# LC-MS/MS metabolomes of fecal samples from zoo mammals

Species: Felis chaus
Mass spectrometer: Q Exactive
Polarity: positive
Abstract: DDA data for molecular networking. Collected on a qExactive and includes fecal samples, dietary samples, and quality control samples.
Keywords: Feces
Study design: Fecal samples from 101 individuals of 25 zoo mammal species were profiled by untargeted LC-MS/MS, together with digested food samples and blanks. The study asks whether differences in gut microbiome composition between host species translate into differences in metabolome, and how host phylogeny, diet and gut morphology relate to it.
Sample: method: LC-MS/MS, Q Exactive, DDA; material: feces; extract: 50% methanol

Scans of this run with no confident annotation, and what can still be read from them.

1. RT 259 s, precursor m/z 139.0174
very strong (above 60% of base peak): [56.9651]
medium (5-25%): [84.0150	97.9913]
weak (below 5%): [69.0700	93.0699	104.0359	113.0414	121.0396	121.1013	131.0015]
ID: Reads as calcium adduct ion (CaC4H7N2O+).

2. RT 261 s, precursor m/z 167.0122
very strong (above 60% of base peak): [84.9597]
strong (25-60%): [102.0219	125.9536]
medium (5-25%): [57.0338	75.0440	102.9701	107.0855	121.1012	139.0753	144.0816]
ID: Reads as calcium adduct ion (CaC5H7N2O2+).

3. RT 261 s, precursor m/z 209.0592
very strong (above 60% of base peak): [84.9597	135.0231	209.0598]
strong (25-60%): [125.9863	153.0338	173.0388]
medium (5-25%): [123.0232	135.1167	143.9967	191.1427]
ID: Best ion formula, uncertain: C14H9O2+. May be an in-source fragment.

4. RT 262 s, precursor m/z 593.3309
very strong (above 60% of base peak): [300.1830 [C18H24N2O2+•]]
strong (25-60%): [299.1752 [C18H23N2O2+]]
medium (5-25%): [344.1725 [C19H24N2O4+•]	425.2659 [C22H37N2O6+]	468.2484 [C26H34N3O5+]]
weak (below 5%): [180.1016 [C10H14NO2+]	285.1597	343.1633]
ID: Ion C33H45N4O6+, likely [M+H]+ of C33H44N4O6; structure open. This scan alone may not settle the call.
Chance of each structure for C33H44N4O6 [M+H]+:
Urobilinogen, CCC1=C(C)C(Cc2[nH]c(Cc3[nH]c(CC4NC(=O)C(C)=C4CC)c(C)c3CCC(=O)O)c(CCC(=O)O)c2C)NC1=O (0.44)
CCC=C(C)C(Cc1[nH]c(C=C2N=C(CC3NC(=O)C(C)=C3CC)C(C)=C2CCC(=O)O)c(CCC(=O)O)c1C)NC=O (0.03)
not listed (0.53)

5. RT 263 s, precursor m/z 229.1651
very strong (above 60% of base peak): [95.0854 [C7H11+]	155.1066	164.9845]
strong (25-60%): [109.1012 [C8H13+]	115.0865 [C5H11N2O+]	119.0856	137.0960	188.0002	209.0598]
medium (5-25%): [113.9635]
ID: The ion is C10H21N4O2+. This scan alone may not settle the call.
Chance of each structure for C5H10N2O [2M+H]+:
N-Nitrosopiperidine (NPIP), O=NN1CCCCC1 (0.15)
1,3-Dimethyl-2-imidazolidinone, CN1CCN(C)C1=O (0.06)
not listed (0.79)

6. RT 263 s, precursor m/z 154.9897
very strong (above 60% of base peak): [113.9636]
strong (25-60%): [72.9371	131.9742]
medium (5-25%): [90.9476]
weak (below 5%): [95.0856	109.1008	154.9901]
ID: Likely inorganic or metal-containing ion.

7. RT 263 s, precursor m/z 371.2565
very strong (above 60% of base peak): [353.2469 [C24H33O2+]]
strong (25-60%): [157.1011 [C12H13+]	159.1169 [C12H15+]	183.1168 [C14H15+]	197.1324 [C15H17+]	211.1479 [C16H19+]	371.2581 [C24H35O3+ (precursor)]]
medium (5-25%): [126.0913	239.1791 [C18H23+]	335.2367 [C24H31O+]]
ID: Ion C24H35O3+, likely [M+H-2H2O]+ of C24H38O5; structure open.
Chance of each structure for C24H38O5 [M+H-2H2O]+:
CC(CCC(=O)O)C1CCC2C3C(=CC(O)C12C)C1(C)CCC(O)CC1CC3O (0.12)
CC(CCC(=O)O)C1CCC2C3C(=O)C(O)C4CC(O)CCC4(C)C3CCC12C (0.10)
CC(CCC(=O)O)C1CCC2C3C(O)C=C4CC(O)CCC4(C)C3C(O)CC12C (0.03)
not listed (0.75)

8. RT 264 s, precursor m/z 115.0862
very strong (above 60% of base peak): [115.0865 [C5H11N2O+ (precursor)]]
medium (5-25%): [58.0654 [C3H8N+]	87.0916 [C4H11N2+]]
weak (below 5%): [56.0498 [C3H6N+]]
ID: Tentatively 1,3-Dimethyl-2-imidazolidinone, CN1CCN(C)C1=O (C5H10N2O, [M+H]+).
Chance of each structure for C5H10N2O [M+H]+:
1,3-Dimethyl-2-imidazolidinone, CN1CCN(C)C1=O (0.68)
1-methylpiperazin-2-one, CN1CCNCC1=O (0.07)
not listed (0.25)

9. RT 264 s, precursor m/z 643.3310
very strong (above 60% of base peak): [303.1699 [C17H23N2O3+]]
medium (5-25%): [126.0911 [C7H12NO+]	180.1018 [C10H14NO2+]	308.1122 [C15H18NO6+]	347.1592 [C18H23N2O5+]	357.1440 [C19H21N2O5+]	375.1543 [C19H23N2O6+]	400.2224 [C22H30N3O4+]	433.1960 [C22H29N2O7+]	500.2381 [C26H34N3O7+]]
ID: Ion C33H47N4O9+, likely [M+H]+ of C33H46N4O9; structure open.

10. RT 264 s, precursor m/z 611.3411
very strong (above 60% of base peak): [303.1698 [C17H23N2O3+]]
medium (5-25%): [180.1017 [C10H14NO2+]	344.1730	468.2486 [C26H34N3O5+]]
weak (below 5%): [164.0709	181.1046	301.1539 [C17H21N2O3+]	305.1839	343.1653 [C19H23N2O4+]	593.3333]
ID: Ion C33H47N4O7+, likely [M+H]+ of C33H46N4O7; structure open. Likely class: Tetrapyrroles and derivatives.

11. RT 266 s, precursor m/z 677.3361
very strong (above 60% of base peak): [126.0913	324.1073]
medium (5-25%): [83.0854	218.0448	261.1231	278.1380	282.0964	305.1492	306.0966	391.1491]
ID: Small ions: 126.0913 C7H12NO+, 83.0854 C6H11+. Tentative formulas, best first: C33H49N4O11+ 0.10.

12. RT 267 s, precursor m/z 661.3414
very strong (above 60% of base peak): [236.0915 [C12H14NO4+]	280.0812 [C13H14NO6+]]
strong (25-60%): [333.1440 [C17H21N2O5+]]
medium (5-25%): [72.0807 [C4H10N+]	186.1121 [C9H16NO3+]	195.1491 [C11H19N2O+]	289.1544 [C16H21N2O3+]	295.1649 [C15H23N2O4+]	458.2279 [C24H32N3O6+]	518.2498 [C26H36N3O8+]]
ID: Best ion formula, uncertain: C33H49N4O10+. This ion alone may not settle the call.

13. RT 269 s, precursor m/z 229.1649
very strong (above 60% of base peak): [95.0854 [C7H11+]	155.1066]
strong (25-60%): [109.1012 [C8H13+]	119.0855	137.0960	164.9845	209.0599]
medium (5-25%): [93.0699 [C7H9+]	115.0866 [C5H11N2O+]	188.0004]
ID: The ion is C10H21N4O2+. This scan alone may not settle the call.
Chance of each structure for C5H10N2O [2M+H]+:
N-Nitrosopiperidine (NPIP), O=NN1CCCCC1 (0.15)
1,3-Dimethyl-2-imidazolidinone, CN1CCN(C)C1=O (0.06)
not listed (0.79)

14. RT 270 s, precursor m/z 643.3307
very strong (above 60% of base peak): [303.1699 [C17H23N2O3+]]
strong (25-60%): [180.1018 [C10H14NO2+]	433.1961 [C22H29N2O7+]]
medium (5-25%): [166.0862 [C9H12NO2+]	276.0862 [C14H14NO5+]	294.0969 [C14H16NO6+]	308.1128 [C15H18NO6+]	373.1757 [C20H25N2O5+]	400.2224 [C22H30N3O4+]	415.1863 [C22H27N2O6+]]
ID: Ion C33H47N4O9+, likely [M+H]+ of C33H46N4O9; structure open.

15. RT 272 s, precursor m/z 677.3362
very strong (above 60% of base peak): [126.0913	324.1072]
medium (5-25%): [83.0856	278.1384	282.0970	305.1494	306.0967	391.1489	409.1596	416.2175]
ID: Small ions: 126.0913 C7H12NO+, 83.0856 C6H11+. Tentative formulas, best first: C33H49N4O11+ 0.16.

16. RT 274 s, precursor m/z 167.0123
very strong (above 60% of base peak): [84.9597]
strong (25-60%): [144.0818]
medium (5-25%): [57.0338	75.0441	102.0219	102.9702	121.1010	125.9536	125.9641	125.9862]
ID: Reads as calcium adduct ion (CaC5H7N2O2+).

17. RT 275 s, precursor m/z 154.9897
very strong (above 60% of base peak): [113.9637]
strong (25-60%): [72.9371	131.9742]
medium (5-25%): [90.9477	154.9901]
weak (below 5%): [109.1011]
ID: Likely inorganic or metal-containing ion.

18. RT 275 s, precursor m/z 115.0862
very strong (above 60% of base peak): [115.0865 [C5H11N2O+ (precursor)]]
medium (5-25%): [58.0654 [C3H8N+]	87.0917 [C4H11N2+]]
weak (below 5%): [56.0498 [C3H6N+]]
ID: Tentatively 1,3-Dimethyl-2-imidazolidinone, CN1CCN(C)C1=O (C5H10N2O, [M+H]+).
Chance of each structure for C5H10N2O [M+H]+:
1,3-Dimethyl-2-imidazolidinone, CN1CCN(C)C1=O (0.68)
1-methylpiperazin-2-one, CN1CCNCC1=O (0.07)
not listed (0.25)

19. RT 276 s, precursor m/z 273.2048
very strong (above 60% of base peak): [109.1012 [C8H13+]]
strong (25-60%): [95.0854 [C7H11+]]
medium (5-25%): [67.0545 [C5H7+]	81.0700 [C6H9+]	107.0856 [C8H11+]	121.1010 [C9H13+]	135.1167 [C10H15+]	213.1631	254.2468	255.1742]
ID: Best ion formula, uncertain: C15H29O4+.

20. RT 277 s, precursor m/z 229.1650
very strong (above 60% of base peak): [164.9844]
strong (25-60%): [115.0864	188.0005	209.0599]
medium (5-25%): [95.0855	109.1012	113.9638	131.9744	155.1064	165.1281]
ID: The ion is C10H21N4O2+. This scan alone may not settle the call. Much of the strong signal is not assigned to this ion.

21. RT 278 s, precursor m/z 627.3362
very strong (above 60% of base peak): [126.0913 [C7H12NO+]	166.0862 [C9H12NO2+]	184.0967 [C9H14NO3+]	291.1698 [C16H23N2O3+]	377.1706 [C19H25N2O6+]]
medium (5-25%): [83.0854 [C6H11+]	150.0912 [C9H12NO+]	168.1020 [C9H14NO2+]	359.1604 [C19H23N2O5+]	466.2328 [C26H32N3O5+]]
ID: Ion C33H47N4O8+, likely [M+H]+ of C33H46N4O8; structure open. Likely class: Tetrapyrroles and derivatives.

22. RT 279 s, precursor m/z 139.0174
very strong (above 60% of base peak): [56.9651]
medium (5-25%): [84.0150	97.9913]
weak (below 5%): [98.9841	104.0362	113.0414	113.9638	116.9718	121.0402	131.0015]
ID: Reads as calcium adduct ion (CaC4H7N2O+).

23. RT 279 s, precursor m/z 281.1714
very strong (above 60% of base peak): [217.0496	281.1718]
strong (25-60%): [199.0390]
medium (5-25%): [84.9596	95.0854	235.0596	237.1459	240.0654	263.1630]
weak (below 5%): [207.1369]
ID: Best ion formula, uncertain: C14H26NaO4+. This spectrum alone may not be enough to confirm it. Much of the strong signal is not assigned to this ion.

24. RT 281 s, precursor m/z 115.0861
very strong (above 60% of base peak): [115.0865 [C5H11N2O+ (precursor)]]
medium (5-25%): [58.0654 [C3H8N+]	87.0916 [C4H11N2+]]
weak (below 5%): [56.0498 [C3H6N+]]
ID: Tentatively 1,3-Dimethyl-2-imidazolidinone, CN1CCN(C)C1=O (C5H10N2O, [M+H]+).
Chance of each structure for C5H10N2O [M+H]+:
1,3-Dimethyl-2-imidazolidinone, CN1CCN(C)C1=O (0.68)
1-methylpiperazin-2-one, CN1CCNCC1=O (0.07)
not listed (0.25)

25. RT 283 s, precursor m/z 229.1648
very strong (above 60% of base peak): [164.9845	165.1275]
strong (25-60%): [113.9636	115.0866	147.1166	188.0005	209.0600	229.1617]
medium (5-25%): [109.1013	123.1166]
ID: The ion is C10H21N4O2+. This scan alone may not settle the call.

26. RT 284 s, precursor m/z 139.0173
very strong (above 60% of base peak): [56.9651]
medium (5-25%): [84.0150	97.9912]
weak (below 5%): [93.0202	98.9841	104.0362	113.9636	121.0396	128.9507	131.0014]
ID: Reads as calcium adduct ion (CaC4H7N2O+).

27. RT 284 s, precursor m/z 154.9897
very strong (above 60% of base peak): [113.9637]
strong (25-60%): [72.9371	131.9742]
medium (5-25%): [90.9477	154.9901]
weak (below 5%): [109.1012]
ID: Likely inorganic or metal-containing ion.

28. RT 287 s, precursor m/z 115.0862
very strong (above 60% of base peak): [115.0865 [C5H11N2O+ (precursor)]]
medium (5-25%): [58.0654 [C3H8N+]	87.0916 [C4H11N2+]]
weak (below 5%): [56.0498 [C3H6N+]]
ID: Tentatively 1,3-Dimethyl-2-imidazolidinone, CN1CCN(C)C1=O (C5H10N2O, [M+H]+).
Chance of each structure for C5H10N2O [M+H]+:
1,3-Dimethyl-2-imidazolidinone, CN1CCN(C)C1=O (0.68)
1-methylpiperazin-2-one, CN1CCNCC1=O (0.07)
not listed (0.25)

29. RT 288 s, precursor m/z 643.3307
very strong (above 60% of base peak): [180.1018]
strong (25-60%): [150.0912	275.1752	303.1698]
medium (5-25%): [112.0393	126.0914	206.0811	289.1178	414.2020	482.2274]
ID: Small ions: 150.0912 C9H12NO+, 126.0914 C7H12NO+, 112.0393 C5H6NO2+. Tentative formulas, best first: C33H47N4O9+ 0.11.

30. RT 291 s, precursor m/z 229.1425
very strong (above 60% of base peak): [165.1274 [C11H17O+]	193.1221 [C12H17O2+]]
strong (25-60%): [137.1323 [C10H17+]	147.1167 [C11H15+]	164.9843]
medium (5-25%): [107.0854 [C8H11+]	115.0866	183.1378 [C11H19O2+]	209.0599	211.1321 [C12H19O3+]]
ID: A weak lead: FA 12:2;O2, C12H20O4, [M+H]+.

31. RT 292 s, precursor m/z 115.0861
very strong (above 60% of base peak): [115.0865 [C5H11N2O+ (precursor)]]
medium (5-25%): [58.0654 [C3H8N+]	87.0916 [C4H11N2+]]
weak (below 5%): [56.0497 [C3H6N+]]
ID: Tentatively 1,3-Dimethyl-2-imidazolidinone, CN1CCN(C)C1=O (C5H10N2O, [M+H]+).
Chance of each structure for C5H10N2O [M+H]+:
1,3-Dimethyl-2-imidazolidinone, CN1CCN(C)C1=O (0.68)
1-methylpiperazin-2-one, CN1CCNCC1=O (0.07)
not listed (0.25)

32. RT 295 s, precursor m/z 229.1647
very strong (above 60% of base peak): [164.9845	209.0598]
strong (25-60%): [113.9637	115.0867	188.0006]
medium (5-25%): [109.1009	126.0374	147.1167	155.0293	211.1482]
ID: The ion is C10H21N4O2+. This scan alone may not settle the call. Much of the strong signal is not assigned to this ion.

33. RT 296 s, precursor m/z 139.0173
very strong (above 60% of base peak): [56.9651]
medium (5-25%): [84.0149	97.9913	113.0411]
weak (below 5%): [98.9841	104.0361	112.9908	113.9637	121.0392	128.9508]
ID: Reads as calcium adduct ion (CaC4H7N2O+).

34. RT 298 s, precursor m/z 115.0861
very strong (above 60% of base peak): [115.0865 [C5H11N2O+ (precursor)]]
medium (5-25%): [58.0654 [C3H8N+]	87.0916 [C4H11N2+]]
weak (below 5%): [56.0498 [C3H6N+]]
ID: Tentatively 1,3-Dimethyl-2-imidazolidinone, CN1CCN(C)C1=O (C5H10N2O, [M+H]+).
Chance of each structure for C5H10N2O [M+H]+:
1,3-Dimethyl-2-imidazolidinone, CN1CCN(C)C1=O (0.68)
1-methylpiperazin-2-one, CN1CCNCC1=O (0.07)
not listed (0.25)
